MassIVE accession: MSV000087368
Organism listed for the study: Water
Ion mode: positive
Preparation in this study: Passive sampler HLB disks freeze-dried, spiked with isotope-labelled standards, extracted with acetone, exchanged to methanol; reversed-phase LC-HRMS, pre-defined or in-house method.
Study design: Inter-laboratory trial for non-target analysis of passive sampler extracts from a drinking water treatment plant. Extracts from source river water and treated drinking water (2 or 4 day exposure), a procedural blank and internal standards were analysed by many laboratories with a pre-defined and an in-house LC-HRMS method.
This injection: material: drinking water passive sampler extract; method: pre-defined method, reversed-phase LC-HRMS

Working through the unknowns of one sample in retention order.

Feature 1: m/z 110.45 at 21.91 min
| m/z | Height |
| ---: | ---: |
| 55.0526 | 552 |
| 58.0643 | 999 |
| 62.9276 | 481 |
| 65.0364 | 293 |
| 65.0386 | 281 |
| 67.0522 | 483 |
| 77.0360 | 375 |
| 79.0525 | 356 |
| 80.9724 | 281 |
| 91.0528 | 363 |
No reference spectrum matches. No formula scored well.

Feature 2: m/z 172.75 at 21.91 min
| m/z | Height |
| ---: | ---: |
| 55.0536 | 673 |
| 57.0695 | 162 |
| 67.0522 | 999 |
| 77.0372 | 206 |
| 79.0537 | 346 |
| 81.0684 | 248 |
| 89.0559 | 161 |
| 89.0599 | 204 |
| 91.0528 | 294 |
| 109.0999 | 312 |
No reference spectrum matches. No formula scored well.

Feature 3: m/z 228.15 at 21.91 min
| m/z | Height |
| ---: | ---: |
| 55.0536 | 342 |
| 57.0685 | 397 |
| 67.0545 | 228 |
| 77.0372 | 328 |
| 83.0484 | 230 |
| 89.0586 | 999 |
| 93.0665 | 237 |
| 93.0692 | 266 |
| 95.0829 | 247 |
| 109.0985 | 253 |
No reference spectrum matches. No formula scored well. Small ions: 67.0545 C5H7+.

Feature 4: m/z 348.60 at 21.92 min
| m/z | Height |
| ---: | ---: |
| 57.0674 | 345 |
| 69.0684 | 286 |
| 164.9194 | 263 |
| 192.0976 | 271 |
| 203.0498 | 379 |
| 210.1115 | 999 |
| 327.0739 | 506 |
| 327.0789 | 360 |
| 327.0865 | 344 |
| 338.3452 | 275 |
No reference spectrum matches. No formula scored well.

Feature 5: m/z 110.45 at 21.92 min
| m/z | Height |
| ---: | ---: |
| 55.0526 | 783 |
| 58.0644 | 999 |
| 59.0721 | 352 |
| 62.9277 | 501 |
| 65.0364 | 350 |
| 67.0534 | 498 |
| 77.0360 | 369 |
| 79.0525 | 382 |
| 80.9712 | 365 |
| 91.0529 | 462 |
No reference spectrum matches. No formula scored well.

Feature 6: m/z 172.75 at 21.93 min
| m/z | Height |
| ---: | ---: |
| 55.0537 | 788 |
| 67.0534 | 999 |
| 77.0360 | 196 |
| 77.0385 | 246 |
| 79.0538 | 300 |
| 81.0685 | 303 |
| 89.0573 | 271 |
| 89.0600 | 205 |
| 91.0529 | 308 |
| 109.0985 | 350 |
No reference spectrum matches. No formula scored well.

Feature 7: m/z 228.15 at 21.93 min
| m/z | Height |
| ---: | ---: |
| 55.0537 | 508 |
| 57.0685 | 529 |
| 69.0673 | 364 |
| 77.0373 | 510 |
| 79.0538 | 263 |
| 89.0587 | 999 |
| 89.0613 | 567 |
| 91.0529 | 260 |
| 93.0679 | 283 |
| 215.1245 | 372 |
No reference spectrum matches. No formula scored well.

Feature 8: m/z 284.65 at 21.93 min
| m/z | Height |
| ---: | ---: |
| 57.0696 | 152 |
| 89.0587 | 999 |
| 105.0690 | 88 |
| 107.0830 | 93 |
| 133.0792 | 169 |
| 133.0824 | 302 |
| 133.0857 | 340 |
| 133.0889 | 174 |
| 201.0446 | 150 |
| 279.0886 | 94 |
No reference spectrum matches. No formula scored well. Small ions: 57.0696 C4H9+.

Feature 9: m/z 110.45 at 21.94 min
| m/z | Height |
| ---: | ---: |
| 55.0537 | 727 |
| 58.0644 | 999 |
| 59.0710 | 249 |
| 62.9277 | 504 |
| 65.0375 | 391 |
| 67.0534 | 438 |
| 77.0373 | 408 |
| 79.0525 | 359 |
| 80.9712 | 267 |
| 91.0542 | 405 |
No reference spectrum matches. No formula scored well.

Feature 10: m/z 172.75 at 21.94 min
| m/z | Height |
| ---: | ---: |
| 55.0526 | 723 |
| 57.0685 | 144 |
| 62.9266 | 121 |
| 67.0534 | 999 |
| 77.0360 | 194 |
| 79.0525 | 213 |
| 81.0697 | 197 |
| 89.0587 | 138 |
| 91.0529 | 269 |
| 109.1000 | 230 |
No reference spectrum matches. No formula scored well.

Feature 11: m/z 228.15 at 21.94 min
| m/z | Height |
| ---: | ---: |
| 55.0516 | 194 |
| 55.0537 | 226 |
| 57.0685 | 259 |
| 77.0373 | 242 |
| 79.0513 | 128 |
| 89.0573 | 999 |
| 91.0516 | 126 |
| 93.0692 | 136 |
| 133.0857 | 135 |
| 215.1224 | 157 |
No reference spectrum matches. No formula scored well.

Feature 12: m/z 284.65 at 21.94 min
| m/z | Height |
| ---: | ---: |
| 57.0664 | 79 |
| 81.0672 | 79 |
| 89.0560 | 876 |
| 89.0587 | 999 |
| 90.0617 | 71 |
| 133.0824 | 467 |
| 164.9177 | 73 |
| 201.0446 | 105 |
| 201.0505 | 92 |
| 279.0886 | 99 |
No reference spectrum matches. No formula scored well.

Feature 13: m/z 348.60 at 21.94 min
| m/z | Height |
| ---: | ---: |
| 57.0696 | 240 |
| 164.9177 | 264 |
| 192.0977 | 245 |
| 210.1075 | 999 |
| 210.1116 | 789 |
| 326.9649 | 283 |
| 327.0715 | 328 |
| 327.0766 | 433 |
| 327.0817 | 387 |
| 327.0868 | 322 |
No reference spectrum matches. No formula scored well. Small ions: 57.0696 C4H9+.

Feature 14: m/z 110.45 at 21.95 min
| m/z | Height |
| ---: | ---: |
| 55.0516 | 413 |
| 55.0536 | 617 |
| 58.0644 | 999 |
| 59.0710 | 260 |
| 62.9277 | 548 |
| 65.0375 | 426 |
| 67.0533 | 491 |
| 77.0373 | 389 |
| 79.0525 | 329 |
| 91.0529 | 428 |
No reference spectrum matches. No formula scored well.

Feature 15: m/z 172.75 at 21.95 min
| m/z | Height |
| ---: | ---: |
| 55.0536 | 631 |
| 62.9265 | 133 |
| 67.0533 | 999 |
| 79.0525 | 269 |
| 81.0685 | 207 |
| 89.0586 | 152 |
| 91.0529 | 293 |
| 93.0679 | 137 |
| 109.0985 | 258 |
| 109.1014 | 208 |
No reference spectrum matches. No formula scored well.
